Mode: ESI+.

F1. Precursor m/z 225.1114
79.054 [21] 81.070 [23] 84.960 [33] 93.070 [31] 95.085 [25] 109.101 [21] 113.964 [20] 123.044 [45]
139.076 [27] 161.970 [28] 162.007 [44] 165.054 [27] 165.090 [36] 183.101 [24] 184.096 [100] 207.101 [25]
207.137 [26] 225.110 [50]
Mass differences fit H2O to 207.101, C2H2O to 183.101, C2H4O2 to 165.090, C5H8O4 to 93.070. Low-mass fragments fit 139.076 C8H11O2+, 123.044 C7H7O2+, 109.101 C8H13+, 95.085 C7H11+, 93.070 C7H9+, 81.070 C6H9+, 79.054 C6H7+. Elutes at 1.4 min.

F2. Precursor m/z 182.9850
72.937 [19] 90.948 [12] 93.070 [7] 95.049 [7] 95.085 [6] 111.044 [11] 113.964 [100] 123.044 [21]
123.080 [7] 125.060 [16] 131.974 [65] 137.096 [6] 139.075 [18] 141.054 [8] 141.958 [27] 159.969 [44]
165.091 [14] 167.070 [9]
Reads as iron adduct ion (FeC5H7N2O2+). This scan alone may not settle the call. Elutes at 1.2 min.

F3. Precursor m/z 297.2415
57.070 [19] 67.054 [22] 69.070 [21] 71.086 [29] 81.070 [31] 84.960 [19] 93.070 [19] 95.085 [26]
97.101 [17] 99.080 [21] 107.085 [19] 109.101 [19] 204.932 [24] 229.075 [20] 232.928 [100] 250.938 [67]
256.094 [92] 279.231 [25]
The ion is C18H33O3+. Much of the strong signal is not assigned to this ion. Elutes at 1.0 min.

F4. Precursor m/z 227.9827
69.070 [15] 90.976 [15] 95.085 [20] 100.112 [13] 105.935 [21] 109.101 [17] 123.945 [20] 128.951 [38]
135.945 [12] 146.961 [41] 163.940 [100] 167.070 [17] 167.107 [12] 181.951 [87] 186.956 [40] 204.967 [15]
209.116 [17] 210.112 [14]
Reads as iron adduct ion (FeC6H8N2O4+). Elutes at 1.4 min.

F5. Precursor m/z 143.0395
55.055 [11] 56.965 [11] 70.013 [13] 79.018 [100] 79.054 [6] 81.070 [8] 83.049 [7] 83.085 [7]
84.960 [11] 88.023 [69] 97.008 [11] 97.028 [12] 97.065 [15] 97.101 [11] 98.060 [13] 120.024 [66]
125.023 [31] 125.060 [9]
Low-mass fragments fit 98.060 C5H8NO+, 97.065 C6H9O+, 83.049 C5H7O+, 81.070 C6H9+, 79.054 C6H7+. Elutes at 1.1 min.

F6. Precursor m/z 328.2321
79.930 [3] 89.060 [100][C4H9O2+] 89.969 [3] 100.075 [3] 107.005 [3] 133.086 [64][C6H13O3+ (C8H21NO4 lost)] 177.112 [17][C8H17O4+ (C6H17NO3 lost)] 208.883 [5]
226.892 [4] 232.242 [4] 236.878 [4] 247.075 [3] 264.035 [5] 264.871 [4] 283.175 [64][C12H27O7+ (C2H7N lost)] 328.231 [3][precursor]
Tentatively CCOCCOCCOCCOCCOCCOCCO (C14H30O7, [M+NH4]+). Likely class: Organooxygen compounds. Elutes at 1.5 min.
Ranked candidates for C14H30O7 [M+NH4]+: CCOCCOCCOCCOCCOCCOCCO, p=62%; other, p=38%

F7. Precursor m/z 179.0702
56.965 [33] 57.070 [16] 58.065 [26] 91.054 [22][C7H7+ (C3H4O3 lost)] 95.049 [33][C6H7O+ (C4H4O2 lost)] 97.991 [13] 105.070 [31][C8H9+ (C2H2O3 lost)] 116.002 [12]
119.049 [67][C8H7O+ (C2H4O2 lost)] 120.044 [68] 133.065 [39][C9H9O+ (CH2O2 lost)] 133.101 [13] 135.044 [14][C8H7O2+ (C2H4O lost)] 137.060 [15][C8H9O2+ (C2H2O lost)] 138.055 [18] 155.975 [15]
161.059 [66][C10H9O2+ (H2O lost)] 179.071 [100][precursor]
C10H11O3+; most likely C10H10O3 as [M+H]+. No structure assigned. Elutes at 1.6 min.

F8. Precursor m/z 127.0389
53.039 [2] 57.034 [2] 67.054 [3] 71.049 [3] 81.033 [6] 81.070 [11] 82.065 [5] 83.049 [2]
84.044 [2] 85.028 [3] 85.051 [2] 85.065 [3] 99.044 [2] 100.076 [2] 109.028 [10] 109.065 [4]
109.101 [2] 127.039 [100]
Mass differences fit H2O to 109.028, CO to 99.044, C2H2O to 85.028, CH2O2 to 81.033. Low-mass fragments fit 109.028 C6H5O2+, 99.044 C5H7O2+, 85.028 C4H5O2+, 83.049 C5H7O+, 81.033 C5H5O+, 71.049 C4H7O+, 67.054 C5H7+, 57.034 C3H5O+, 53.039 C4H5+. Elutes at 1.4 min.

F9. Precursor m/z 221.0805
58.065 [17] 69.033 [9][C4H5O+ (C8H8O3 lost)] 90.977 [42] 91.054 [6][C7H7+ (C5H6O4 lost)] 111.044 [19][C6H7O2+ (C6H6O2 lost)] 119.049 [18][C8H7O+ (C4H6O3 lost)] 119.085 [7][C9H11+ (C3H2O4 lost)] 133.101 [6][C10H13+ (C2O4 lost)]
147.080 [9][C10H11O+ (C2H2O3 lost)] 161.060 [7][C10H9O2+ (C2H4O2 lost)] 161.096 [12] 175.075 [40][C11H11O2+ (CH2O2 lost)] 175.111 [11] 178.123 [20] 193.086 [9][C11H13O3+ (CO lost)] 203.070 [20][C12H11O3+ (H2O lost)]
203.106 [7] 221.080 [100][precursor]
The ion is C12H13O4+. Elutes at 1.5 min.

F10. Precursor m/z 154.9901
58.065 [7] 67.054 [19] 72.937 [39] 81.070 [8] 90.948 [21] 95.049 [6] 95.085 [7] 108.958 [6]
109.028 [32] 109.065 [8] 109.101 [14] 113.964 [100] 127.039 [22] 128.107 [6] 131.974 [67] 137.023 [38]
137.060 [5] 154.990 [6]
Reads as iron adduct ion (FeC4H7N2O+). Elutes at 1.6 min.

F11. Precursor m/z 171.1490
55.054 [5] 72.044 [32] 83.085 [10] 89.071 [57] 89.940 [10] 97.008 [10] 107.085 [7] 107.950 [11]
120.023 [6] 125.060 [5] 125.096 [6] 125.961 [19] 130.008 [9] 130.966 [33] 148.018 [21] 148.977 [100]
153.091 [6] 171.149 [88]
Best ion formula, uncertain: C9H19N2O+. Much of the strong signal is not assigned to this ion. Elutes at 1.2 min.

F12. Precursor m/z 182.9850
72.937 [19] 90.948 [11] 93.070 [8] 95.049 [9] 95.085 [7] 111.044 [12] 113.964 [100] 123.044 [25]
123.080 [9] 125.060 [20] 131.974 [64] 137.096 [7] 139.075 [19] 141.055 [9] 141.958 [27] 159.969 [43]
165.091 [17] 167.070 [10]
Reads as iron adduct ion (FeC5H7N2O2+). This scan alone may not settle the call. Elutes at 1.6 min.

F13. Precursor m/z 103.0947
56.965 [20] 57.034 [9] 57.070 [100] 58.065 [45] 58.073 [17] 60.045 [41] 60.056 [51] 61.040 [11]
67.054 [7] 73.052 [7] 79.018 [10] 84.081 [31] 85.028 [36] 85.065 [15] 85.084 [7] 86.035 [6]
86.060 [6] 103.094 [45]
The ion is C5H12NO+. The selected precursor is its M+1 isotope peak. Elutes at 1.5 min.

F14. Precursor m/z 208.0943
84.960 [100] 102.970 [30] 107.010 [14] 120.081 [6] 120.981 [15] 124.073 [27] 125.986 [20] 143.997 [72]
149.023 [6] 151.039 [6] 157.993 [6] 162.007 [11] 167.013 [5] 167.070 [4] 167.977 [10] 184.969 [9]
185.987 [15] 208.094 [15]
Best ion formula, uncertain: C9H15NNaO3+. Another ion of the same compound would help confirm this. Much of the strong signal is not assigned to this ion. Elutes at 1.5 min.

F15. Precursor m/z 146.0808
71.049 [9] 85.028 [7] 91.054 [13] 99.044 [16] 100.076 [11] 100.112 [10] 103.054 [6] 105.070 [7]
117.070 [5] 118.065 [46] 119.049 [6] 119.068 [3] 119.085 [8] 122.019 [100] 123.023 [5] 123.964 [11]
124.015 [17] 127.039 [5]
C6H12NO3+; most likely C6H11NO3 as [M+H]+. No structure assigned. Much of the strong signal is not assigned to this ion. Elutes at 1.1 min.

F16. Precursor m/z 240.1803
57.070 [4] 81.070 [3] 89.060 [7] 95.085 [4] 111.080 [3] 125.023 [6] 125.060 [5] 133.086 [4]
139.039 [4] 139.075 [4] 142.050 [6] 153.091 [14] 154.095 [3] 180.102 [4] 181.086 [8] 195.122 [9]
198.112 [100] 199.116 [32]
Best ion formula, uncertain: C10H26NO5+. This scan alone may not settle the call. Much of the strong signal is not assigned to this ion. Elutes at 1.4 min.

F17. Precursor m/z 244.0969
57.070 [7][C4H9+ (C10H5NO3 lost)] 74.097 [3] 81.070 [9][C6H9+ (C8H5NO3 lost)] 84.959 [5] 85.065 [5][C5H9O+ (C9H5NO2 lost)] 90.976 [8] 95.085 [6] 113.059 [6][C6H9O2+ (C8H5NO lost)]
144.102 [5] 147.117 [4] 162.007 [7] 198.092 [12][C13H12NO+ (CH2O2 lost)] 198.149 [3] 202.932 [6] 203.931 [4] 226.086 [50][C14H12NO2+ (H2O lost)]
227.089 [4] 244.096 [100][precursor]
Best ion formula, uncertain: C14H14NO3+. This scan alone may not settle the call. Elutes at 1.1 min.

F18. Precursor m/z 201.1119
57.070 [36][C4H9+ (C6H8O4 lost)] 79.054 [31][C6H7+ (C4H10O4 lost)] 81.070 [27][C6H9+ (C4H8O4 lost)] 93.070 [32][C7H9+ (C3H8O4 lost)] 95.085 [31][C7H11+ (C3H6O4 lost)] 109.101 [24][C8H13+ (C2H4O4 lost)] 119.085 [36][C9H11+ (CH6O4 lost)] 121.101 [24][C9H13+ (CH4O4 lost)]
128.950 [23] 129.953 [21] 131.974 [37] 137.096 [38][C9H13O+ (CH2O2 + H2O lost)] 146.961 [26] 147.080 [28][C10H11O+ (3 H2O lost)] 165.091 [100][C10H13O2+ (2 H2O lost)] 177.980 [24]
183.103 [57] 201.110 [47][precursor]
C10H17O4+; most likely C10H16O4 as [M+H]+. No structure assigned. Elutes at 1.5 min.

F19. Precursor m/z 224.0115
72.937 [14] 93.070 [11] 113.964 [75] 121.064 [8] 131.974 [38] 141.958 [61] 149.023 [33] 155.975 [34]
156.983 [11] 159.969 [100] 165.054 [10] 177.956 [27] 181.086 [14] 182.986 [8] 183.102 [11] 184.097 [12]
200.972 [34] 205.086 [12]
Reads as iron adduct ion (FeC7H10N3O2+). Elutes at 1.5 min.

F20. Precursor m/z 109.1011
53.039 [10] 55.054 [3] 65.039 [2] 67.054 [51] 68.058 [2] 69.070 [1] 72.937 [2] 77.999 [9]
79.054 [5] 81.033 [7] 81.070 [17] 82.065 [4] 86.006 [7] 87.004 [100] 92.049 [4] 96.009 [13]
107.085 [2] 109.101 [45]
The ion is C8H13+. Elutes at 1.1 min.

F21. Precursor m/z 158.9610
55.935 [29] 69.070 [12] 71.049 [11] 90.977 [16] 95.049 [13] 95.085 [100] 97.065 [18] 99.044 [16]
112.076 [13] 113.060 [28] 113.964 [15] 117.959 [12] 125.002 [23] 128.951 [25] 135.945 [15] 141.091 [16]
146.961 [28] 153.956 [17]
Reads as iron adduct ion (FeC3H5NO3+). Elutes at 1.3 min.

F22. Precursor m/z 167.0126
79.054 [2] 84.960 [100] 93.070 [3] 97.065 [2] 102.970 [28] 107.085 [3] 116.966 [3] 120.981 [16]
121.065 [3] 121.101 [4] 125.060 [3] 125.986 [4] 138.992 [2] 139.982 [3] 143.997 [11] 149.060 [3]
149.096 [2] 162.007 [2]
Reads as inorganic or metal-containing ion. Elutes at 1.5 min.

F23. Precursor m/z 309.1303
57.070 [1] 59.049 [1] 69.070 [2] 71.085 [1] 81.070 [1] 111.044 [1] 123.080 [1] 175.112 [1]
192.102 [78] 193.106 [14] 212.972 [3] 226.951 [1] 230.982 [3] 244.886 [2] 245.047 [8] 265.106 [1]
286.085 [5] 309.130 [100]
Best ion formula, uncertain: C14H22NaO6+. Another ion of the same compound would help confirm this. Elutes at 1.5 min.

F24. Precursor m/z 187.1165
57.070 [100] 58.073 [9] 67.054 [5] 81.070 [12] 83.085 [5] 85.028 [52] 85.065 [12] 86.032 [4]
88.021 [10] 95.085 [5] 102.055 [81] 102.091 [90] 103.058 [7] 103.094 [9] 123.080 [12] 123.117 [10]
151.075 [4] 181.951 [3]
Low-mass fragments fit 123.117 C9H15+, 85.065 C5H9O+, 81.070 C6H9+, 67.054 C5H7+, 57.070 C4H9+. Elutes at 1.4 min.

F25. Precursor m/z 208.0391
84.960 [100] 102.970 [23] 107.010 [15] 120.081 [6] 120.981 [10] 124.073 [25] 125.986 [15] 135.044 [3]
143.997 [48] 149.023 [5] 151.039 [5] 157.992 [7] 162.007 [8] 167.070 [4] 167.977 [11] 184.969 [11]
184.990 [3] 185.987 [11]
Reads as inorganic or metal-containing ion. This scan alone may not settle the call. Elutes at 1.5 min.

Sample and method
Mass spectrometer: Q Exactive
Preparation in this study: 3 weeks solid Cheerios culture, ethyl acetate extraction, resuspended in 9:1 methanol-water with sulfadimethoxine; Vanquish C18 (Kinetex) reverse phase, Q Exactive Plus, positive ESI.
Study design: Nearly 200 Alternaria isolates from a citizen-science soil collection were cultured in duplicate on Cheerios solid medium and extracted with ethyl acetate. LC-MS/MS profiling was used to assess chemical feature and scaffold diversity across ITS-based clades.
Sample: extract: ethyl acetate; run type: standard; method: C18 reverse phase, positive ESI, Q Exactive
Data set: Chemical and Genetic Fungal Diversity
